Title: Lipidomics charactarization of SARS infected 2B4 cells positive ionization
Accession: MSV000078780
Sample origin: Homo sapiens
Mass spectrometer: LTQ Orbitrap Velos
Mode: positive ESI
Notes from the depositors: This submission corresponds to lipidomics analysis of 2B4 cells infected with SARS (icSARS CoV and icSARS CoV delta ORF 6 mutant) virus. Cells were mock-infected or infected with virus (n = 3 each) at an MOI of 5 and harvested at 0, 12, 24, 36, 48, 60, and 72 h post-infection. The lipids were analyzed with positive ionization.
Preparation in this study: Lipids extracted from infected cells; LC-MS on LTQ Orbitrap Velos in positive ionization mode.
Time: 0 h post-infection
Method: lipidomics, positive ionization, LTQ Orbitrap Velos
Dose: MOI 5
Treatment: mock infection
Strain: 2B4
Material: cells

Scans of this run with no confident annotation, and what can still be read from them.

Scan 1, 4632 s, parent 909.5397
strong (>30%): 649.5569 [C37H77O8+]
medium (5-30%): 282.9780 286.9434 627.6176
ID: Likely the lipid PI 38:4 (C47H83O13P, [M+Na]+). A better scan would help confirm this. Confidence 0.75.

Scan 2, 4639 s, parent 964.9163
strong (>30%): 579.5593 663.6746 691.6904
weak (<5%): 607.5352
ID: The ion is C61H122NO6+. A better scan would help confirm this.

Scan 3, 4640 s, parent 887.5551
strong (>30%): 282.9766 627.5637
medium (5-30%): 341.2775 [C22H38NaO+] 602.6184 605.6702
weak (<5%): 603.4528 645.7036 870.8851
ID: C45H85NaO13P+; most likely C45H85O13P as [M+Na]+. No structure assigned. Class: Glycerophospholipids. A better scan would help confirm this. Confidence 0.91.

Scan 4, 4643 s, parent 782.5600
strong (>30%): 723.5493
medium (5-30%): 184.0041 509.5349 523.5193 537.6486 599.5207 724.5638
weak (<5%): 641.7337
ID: A weak lead: PC 34:1, C42H82NO8P, [M+Na]+. A better scan would help confirm this. Confidence 0.50.

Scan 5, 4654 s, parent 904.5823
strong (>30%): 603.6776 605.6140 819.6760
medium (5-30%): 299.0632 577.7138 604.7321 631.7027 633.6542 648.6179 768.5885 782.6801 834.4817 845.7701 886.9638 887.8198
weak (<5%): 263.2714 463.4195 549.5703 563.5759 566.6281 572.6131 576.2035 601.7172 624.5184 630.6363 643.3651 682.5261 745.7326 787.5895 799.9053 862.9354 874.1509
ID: Tentative composition C47H87NO13P+.

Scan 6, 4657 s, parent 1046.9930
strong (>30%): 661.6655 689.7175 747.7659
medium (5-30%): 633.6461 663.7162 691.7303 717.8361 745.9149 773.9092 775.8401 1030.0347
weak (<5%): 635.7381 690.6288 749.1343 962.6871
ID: Tentative composition C67H132NO6+. A better scan would help confirm this.

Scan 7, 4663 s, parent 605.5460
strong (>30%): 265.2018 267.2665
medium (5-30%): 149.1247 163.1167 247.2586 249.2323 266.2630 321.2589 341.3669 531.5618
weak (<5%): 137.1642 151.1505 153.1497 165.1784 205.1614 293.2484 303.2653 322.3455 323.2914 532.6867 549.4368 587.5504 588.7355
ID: Tentative composition C39H73O4+. A better scan would help confirm this.

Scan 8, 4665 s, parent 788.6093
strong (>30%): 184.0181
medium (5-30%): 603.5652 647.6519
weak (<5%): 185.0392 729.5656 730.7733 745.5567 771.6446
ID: Tentative composition C44H87NO8P+. A better scan would help confirm this. Some main peaks are unassigned, so the spectrum may be mixed.

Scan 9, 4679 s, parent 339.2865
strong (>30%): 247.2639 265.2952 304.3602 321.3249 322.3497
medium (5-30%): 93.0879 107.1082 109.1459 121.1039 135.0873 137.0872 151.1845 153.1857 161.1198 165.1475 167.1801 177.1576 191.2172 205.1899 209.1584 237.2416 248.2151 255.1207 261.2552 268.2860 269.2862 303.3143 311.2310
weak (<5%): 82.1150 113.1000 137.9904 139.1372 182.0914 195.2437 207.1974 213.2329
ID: The ion is C21H39O3+. A better scan would help confirm this. Some main peaks are unassigned, so the spectrum may be mixed.

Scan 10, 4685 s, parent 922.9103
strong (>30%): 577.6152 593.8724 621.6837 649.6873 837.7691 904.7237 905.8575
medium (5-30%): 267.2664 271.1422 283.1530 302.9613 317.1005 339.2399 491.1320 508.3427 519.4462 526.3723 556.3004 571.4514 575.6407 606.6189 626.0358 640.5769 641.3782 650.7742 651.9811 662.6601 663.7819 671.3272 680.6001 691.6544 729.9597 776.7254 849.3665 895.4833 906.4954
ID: Tentative composition C59H120NO5+. A better scan would help confirm this.

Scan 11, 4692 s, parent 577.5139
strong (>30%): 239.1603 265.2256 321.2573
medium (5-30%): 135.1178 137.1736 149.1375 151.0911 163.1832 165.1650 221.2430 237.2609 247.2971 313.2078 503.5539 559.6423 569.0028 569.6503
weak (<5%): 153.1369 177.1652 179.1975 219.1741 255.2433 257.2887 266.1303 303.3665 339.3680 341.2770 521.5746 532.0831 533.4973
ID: The ion is C37H69O4+. A better scan would help confirm this.

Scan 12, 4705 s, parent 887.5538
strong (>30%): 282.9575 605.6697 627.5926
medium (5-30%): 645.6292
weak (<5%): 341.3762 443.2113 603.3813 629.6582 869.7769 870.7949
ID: Tentative composition C47H84O13P+. A better scan would help confirm this.

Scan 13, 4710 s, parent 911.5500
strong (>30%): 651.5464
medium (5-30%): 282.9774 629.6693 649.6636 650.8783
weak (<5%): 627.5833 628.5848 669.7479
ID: A weak lead: PI 40:7, C49H81O13P, [M+H]+. The selected precursor is its M+2 isotope peak. Confidence 0.55.

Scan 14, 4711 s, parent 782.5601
strong (>30%): 723.5278
medium (5-30%): 184.0801 509.4653 [C34H62NaO+] 523.5521 537.5555 [C36H73O2+] 599.5148 724.4650
weak (<5%): 641.7571
ID: A weak lead: PC 34:1, C42H82NO8P, [M+Na]+. Confidence 0.55.

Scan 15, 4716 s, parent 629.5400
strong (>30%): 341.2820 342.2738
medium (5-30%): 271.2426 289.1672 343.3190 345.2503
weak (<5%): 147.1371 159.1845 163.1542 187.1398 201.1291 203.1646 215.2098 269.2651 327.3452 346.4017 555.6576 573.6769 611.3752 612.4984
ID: Ranked ion formulas (unconfirmed): C36H73N2O6+ 0.39.

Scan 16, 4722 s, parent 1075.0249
strong (>30%): 689.6638 775.7998
medium (5-30%): 661.6407 [C44H85O3+] 663.7729 691.8340 717.7400 [C49H97O2+] 801.8989
weak (<5%): 773.8129 776.8424 990.6510 1058.0226
ID: Tentative composition C69H136NO6+. Confidence 0.51.
